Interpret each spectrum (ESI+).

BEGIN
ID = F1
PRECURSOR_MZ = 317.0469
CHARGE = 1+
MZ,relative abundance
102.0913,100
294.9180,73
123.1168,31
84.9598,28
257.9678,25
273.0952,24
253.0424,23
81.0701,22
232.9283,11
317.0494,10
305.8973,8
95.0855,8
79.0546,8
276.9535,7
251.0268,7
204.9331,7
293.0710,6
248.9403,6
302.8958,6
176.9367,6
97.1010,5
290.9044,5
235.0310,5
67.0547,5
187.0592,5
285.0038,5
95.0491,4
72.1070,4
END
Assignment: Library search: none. No formula scored well. Low-mass fragments fit 102.0913 C5H12NO+, 97.1010 C7H13+, 95.0855 C7H11+, 81.0701 C6H9+, 79.0546 C6H7+, 67.0547 C5H7+. RT = 133 s

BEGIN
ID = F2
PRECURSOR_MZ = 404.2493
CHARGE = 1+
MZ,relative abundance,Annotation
87.0442,100,C4H7O2+
89.0597,19,C4H9O2+
363.0435,17,
131.0704,14,C6H11O3+
353.0591,14,
371.0698,13,
133.0860,11,
113.0597,10,C6H9O2+
362.8715,8,
175.0967,8,C8H15O4+
335.0481,5,
208.0397,5,
73.0285,5,C3H5O2+
73.0652,3,
95.0490,3,
381.0533,3,
157.0861,3,
END
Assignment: Tentative composition C16H38NO10+. Another ion of the same compound would help confirm this. RT = 134 s

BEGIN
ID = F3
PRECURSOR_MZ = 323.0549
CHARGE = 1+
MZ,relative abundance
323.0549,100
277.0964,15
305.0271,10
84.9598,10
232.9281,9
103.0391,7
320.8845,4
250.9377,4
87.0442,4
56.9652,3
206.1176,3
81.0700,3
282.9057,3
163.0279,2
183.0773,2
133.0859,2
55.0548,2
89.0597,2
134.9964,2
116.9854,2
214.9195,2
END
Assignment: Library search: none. No formula scored well. Low-mass fragments fit 103.0391 C4H7O3+, 89.0597 C4H9O2+, 87.0442 C4H7O2+, 81.0700 C6H9+, 55.0548 C4H7+. RT = 135 s

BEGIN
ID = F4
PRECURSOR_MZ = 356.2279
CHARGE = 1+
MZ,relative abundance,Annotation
89.0597,100,C4H9O2+
283.1748,77,C12H27O7+ (C3H7NO lost)
133.0859,64,
73.0287,64,C3H5O2+
356.2279,25,precursor
177.1124,19,C8H17O4+
311.1689,17,C13H27O8+ (C2H7N lost)
90.9767,12,
87.0442,11,C4H7O2+
103.0390,11,C4H7O3+
220.9344,7,
205.1072,6,
101.0596,6,C5H9O2+
239.1487,6,C10H23O6+
284.1779,4,
95.0853,4,C7H11+
195.1227,4,
81.0703,4,
END
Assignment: Tentative composition C15H34NO8+. Another ion of the same compound would help confirm this. RT = 135 s

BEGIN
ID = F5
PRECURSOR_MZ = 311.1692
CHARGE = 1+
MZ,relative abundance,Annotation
89.0598,100,C4H9O2+ (*CCOCCO)
73.0287,79,C3H5O2+
133.0859,45,
177.1121,8,C8H17O4+ (*CCOCCOCCOCCO)
283.1745,7,C12H27O7+ (CO lost)
288.9276,7,
87.0441,4,C4H7O2+
END
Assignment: [M+H]+ of C13H26O8, probably O=COCCOCCOCCOCCOCCOCCO. Class: Carboxylic acids and derivatives. RT = 136 s.
Structure candidates for C13H26O8 [M+H]+, most likely first: O=COCCOCCOCCOCCOCCOCCO 0.71; O=C(O)CCOCCOCCOCCOCCOCCO 0.03; not listed 0.26

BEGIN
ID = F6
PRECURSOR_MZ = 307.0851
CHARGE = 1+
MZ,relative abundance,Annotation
307.0854,100,precursor
204.0438,39,C6H10N3O3S+
124.0869,34,C6H10N3+ (*Nc1nc(C)cc(C)n1)
184.0063,24,C7H6NO3S+ (*S(=O)(=O)c1ccc(NC=O)cc1)
241.1083,14,C13H13N4O+ (H2O2S lost)
123.0791,12,C6H9N3+•
148.0505,11,C7H6N3O+
136.0392,10,C7H6NO2+
120.0443,8,C7H6NO+ (*c1ccc(NC=O)cc1)
93.0335,5,C6H5O+
73.0287,4,C3H5O2+
138.0548,4,C7H8NO2+
65.0389,4,C5H5+
122.0712,3,C6H8N3+ (*Nc1nc(C)cc(C)n1)
108.0443,3,C6H6NO+
186.0331,2,C6H8N3O2S+ (*S(=O)(=O)Nc1nc(C)cc(C)n1)
95.0604,1,
213.1137,1,
242.1105,1,
END
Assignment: [M+H]+ of C13H14N4O3S, probably Cc1cc(C)nc(NS(=O)(=O)c2ccc(NC=O)cc2)n1. Class: Benzene and substituted derivatives. RT = 136 s.
Structure candidates for C13H14N4O3S [M+H]+, most likely first: Cc1cc(C)nc(NS(=O)(=O)c2ccc(NC=O)cc2)n1 0.73; not listed 0.27

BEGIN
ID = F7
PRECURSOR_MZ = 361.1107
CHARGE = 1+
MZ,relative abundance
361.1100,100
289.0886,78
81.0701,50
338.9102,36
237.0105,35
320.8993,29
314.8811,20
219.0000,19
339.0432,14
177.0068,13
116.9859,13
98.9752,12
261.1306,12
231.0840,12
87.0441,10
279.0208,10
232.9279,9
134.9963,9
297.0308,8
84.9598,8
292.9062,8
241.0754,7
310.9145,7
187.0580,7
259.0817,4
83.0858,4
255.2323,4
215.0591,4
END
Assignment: Reads as calcium adduct ion (CaC13H25N2O5S+). RT = 137 s

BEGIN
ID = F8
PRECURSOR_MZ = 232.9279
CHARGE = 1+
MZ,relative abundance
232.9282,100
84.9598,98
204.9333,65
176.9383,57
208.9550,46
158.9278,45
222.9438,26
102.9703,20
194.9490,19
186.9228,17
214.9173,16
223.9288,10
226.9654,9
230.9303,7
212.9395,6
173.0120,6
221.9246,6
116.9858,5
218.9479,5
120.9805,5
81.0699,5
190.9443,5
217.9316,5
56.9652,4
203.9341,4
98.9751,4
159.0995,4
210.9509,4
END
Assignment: Likely inorganic or metal-containing ion. RT = 138 s

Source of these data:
Source: Homo sapiens
Mass spectrometer: Q Exactive
Study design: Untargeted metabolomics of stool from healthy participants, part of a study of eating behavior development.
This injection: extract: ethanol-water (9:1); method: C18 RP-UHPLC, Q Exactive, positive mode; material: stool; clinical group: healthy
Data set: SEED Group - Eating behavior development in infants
Keywords: Metabolomics
Repository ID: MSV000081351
